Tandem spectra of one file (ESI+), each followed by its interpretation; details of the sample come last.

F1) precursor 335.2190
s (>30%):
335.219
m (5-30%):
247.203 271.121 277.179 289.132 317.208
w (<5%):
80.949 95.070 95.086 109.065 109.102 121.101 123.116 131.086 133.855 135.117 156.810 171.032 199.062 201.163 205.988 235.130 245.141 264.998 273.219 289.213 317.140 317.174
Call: The ion is C18H32NaO4+. This scan alone may not settle the call. Retention time: 580 s.

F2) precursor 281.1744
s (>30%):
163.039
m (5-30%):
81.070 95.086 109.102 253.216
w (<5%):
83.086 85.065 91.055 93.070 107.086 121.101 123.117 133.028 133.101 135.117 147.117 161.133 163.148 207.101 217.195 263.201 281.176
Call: Likely formula C16H24O4 ([M+H]+, ion C16H25O4+). Some main peaks are unassigned, so the spectrum may be mixed. Retention time: 586 s.

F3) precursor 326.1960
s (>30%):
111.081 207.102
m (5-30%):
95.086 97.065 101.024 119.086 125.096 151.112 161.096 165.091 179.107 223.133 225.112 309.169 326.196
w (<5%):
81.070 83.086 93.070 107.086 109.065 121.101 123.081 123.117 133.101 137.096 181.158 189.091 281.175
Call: Likely formula C17H24O5 ([M+NH4]+, ion C17H28NO5+). Retention time: 585 s.
Peak formulas, by exact mass: 326.196 = C17H28NO5+ (precursor); 225.112 = C12H17O4+; 223.133 = C13H19O3+; 207.102 = C12H15O3+; 179.107 = C11H15O2+; 165.091 = C10H13O2+; 161.096 = C11H13O+; 151.112 = C10H15O+; 137.096 = C9H13O+; 125.096 = C8H13O+; 123.117 = C9H15+; 121.101 = C9H13+; 119.086 = C9H11+; 111.081 = C7H11O+; 107.086 = C8H11+; 101.024 = C4H5O3+; 97.065 = C6H9O+; 95.086 = C7H11+

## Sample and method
Acquired on: Q Exactive
Run type: blank
Dataset: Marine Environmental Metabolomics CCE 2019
